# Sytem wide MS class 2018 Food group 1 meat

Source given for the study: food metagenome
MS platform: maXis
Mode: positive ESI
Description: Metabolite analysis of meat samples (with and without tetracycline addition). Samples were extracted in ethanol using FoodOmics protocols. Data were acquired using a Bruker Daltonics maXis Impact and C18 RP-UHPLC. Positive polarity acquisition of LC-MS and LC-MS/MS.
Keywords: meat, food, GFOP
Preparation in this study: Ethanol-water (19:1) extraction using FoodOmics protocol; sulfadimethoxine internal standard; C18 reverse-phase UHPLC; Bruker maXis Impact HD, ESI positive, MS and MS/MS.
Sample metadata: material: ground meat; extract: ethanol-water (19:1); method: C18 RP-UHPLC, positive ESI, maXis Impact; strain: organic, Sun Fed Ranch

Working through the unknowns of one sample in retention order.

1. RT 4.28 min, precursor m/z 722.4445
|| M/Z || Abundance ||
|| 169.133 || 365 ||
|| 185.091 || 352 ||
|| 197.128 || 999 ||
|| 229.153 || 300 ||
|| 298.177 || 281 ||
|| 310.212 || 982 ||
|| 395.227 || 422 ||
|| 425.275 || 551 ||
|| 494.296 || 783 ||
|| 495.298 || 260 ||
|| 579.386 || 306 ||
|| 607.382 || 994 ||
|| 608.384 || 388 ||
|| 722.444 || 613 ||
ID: C35H60N7O9+; most likely C35H59N7O9 as [M+H]+. No structure assigned. Likely class: Polypeptides. Confidence 0.89.

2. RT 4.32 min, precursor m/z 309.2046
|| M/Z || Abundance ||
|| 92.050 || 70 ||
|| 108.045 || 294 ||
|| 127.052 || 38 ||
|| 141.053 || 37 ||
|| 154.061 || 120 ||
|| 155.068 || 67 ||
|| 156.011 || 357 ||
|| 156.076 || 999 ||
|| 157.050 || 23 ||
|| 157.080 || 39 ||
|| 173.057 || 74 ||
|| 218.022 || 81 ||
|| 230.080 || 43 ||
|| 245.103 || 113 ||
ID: By mass alone: 156.076 C6H10N3O2+, 154.061 C6H8N3O2+, 92.050 C6H6N+. No confident formula. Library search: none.

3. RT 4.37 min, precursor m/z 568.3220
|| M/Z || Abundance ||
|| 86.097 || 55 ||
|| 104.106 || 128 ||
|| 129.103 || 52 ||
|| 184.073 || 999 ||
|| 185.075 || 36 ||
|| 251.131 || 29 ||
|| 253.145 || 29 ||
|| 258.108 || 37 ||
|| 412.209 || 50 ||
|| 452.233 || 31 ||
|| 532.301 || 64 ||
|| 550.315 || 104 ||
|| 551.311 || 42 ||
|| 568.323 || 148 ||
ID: By mass alone: 129.103 C6H13N2O+, 86.097 C5H12N+. No confident formula. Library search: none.

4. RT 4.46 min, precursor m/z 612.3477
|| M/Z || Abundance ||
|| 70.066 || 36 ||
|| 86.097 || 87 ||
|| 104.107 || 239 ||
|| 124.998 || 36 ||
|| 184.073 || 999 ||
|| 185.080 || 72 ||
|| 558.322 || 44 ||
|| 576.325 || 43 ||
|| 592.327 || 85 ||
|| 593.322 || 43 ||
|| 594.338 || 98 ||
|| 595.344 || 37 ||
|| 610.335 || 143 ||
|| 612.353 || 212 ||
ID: By mass alone: 104.107 C5H14NO+, 86.097 C5H12N+. Possible markers: 104.107 (choline). No confident formula. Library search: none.

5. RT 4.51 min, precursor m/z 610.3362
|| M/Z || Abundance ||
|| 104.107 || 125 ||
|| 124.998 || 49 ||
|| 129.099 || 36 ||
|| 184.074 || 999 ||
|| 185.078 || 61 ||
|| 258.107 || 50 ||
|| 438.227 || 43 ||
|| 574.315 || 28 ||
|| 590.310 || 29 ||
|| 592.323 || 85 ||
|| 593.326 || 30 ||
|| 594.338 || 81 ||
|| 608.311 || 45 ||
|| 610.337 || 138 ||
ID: C28H53NO11P+; most likely C28H52NO11P as [M+H]+. No structure assigned. Confidence 0.70.
Chance of each structure for C28H52NO11P [M+H]+: CCCCCC(O)C=CC1OC(O)CC(O)C1CC=CCCCC(=O)OC(CO)COP(=O)([O-])OCC[N+](C)(C)C (in silico) (10%); something else (90%)

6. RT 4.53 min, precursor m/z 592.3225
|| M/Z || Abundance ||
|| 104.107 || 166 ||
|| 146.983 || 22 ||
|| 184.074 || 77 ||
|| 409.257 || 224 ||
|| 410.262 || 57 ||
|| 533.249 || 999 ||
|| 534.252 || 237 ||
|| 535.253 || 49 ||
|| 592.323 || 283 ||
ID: Precursor loses C3H9N to 533.249. Tentatively the lipid LPC 18:1;O3 (C26H52NO10P, [M+Na]+). Another ion of the same compound would help confirm this. Confidence 0.89.

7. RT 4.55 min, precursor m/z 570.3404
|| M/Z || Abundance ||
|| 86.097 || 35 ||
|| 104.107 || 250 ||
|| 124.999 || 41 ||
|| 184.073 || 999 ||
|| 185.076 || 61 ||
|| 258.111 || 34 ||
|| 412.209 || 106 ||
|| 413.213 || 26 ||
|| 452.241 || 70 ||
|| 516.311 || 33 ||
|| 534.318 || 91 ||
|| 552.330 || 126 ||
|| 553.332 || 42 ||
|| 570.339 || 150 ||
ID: Precursor loses H2O to 552.330. Tentatively the lipid LPC 18:1;O3 (C26H52NO10P, [M+H]+). Confidence 0.93.

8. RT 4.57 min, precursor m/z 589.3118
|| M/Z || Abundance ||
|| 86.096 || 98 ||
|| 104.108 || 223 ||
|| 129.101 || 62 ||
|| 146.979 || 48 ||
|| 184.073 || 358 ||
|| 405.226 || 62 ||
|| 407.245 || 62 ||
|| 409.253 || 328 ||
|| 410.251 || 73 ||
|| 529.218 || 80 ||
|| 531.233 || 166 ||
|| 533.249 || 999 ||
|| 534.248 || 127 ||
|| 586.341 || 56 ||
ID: Precursor loses C4H8 to 533.249. By mass alone: 104.108 C5H14NO+, 86.096 C5H12N+. Possible markers: 104.108 (choline). No confident formula. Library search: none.

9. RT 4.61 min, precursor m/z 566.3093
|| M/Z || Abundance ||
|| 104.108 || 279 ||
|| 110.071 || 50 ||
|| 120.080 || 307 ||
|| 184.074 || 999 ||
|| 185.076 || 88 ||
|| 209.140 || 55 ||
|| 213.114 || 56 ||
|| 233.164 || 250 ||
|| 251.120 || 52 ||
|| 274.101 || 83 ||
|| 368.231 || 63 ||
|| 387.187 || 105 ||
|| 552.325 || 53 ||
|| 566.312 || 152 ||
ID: By mass alone: 120.080 C8H10N+, 110.071 C5H8N3+, 104.108 C5H14NO+. Possible markers: 120.080 (phenylalanine immonium), 104.108 (choline). No confident formula. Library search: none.

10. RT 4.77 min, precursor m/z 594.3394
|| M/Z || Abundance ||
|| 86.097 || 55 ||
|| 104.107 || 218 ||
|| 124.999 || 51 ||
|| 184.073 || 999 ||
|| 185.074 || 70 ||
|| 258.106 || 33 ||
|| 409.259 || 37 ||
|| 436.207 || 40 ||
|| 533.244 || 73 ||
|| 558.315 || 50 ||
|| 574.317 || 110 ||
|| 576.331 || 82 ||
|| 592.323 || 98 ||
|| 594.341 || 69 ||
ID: C28H53NO10P+; most likely C28H52NO10P as [M+H]+. No structure assigned. Confidence 0.78.
Chance of each structure for C28H52NO10P [M+H]+: CCCCCC(O)C=CC1C(O)CC(O)C1CC=CCCCC(=O)OC(CO)COP(=O)([O-])OCC[N+](C)(C)C (in silico) (7%); CCCCCC(O)C=CC1C2CC(OO2)C1CCCCCCC(=O)OC(CO)COP(=O)([O-])OCC[N+](C)(C)C (in silico) (3%); something else (90%)

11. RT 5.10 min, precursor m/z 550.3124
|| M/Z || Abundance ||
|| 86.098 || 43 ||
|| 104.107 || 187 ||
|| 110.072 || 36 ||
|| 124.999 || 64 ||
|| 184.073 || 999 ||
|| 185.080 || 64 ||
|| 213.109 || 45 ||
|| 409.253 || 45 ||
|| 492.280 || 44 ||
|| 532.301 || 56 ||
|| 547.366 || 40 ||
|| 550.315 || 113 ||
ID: C26H49NO9P+; most likely C26H48NO9P as [M+H]+. No structure assigned. Likely class: Glycerophospholipids. Confidence 0.87.

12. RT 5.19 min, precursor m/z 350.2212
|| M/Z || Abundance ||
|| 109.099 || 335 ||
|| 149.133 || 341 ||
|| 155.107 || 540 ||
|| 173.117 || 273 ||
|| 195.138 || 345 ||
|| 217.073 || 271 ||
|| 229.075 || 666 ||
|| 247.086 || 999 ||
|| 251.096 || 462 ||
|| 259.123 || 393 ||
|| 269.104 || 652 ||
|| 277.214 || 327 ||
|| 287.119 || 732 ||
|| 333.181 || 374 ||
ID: By mass alone: 155.107 C9H15O2+, 149.133 C11H17+. No confident formula. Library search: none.

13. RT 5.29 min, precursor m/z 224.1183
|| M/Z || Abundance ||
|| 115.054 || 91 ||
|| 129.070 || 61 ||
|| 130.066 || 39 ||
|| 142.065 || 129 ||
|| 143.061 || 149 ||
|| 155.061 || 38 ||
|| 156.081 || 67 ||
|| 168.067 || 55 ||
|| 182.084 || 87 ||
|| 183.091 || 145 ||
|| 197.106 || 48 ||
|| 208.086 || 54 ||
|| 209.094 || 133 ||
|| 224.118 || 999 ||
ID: Ion formula probably C14H14N3+. The call may need more than this one scan. Confidence 0.84.

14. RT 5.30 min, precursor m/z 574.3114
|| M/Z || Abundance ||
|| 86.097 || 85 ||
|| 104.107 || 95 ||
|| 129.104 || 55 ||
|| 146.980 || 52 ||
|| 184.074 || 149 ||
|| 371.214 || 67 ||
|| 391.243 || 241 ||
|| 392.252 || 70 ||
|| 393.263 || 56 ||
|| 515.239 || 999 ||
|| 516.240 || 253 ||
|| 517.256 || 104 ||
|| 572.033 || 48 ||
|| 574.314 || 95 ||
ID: Precursor loses C3H9N to 515.239. Tentatively the lipid PC 18:1;O (C26H50NO9P, [M+Na]+). Confidence 0.85.

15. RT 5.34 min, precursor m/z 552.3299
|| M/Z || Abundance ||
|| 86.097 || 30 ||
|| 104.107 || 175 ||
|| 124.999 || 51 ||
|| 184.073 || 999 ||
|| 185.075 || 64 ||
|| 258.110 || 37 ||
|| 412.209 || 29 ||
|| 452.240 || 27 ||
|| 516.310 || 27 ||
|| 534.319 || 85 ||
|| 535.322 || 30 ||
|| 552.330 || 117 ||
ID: Tentatively the lipid LPC 18:2;O2 (C26H50NO9P, [M+H]+). Confidence 0.88.
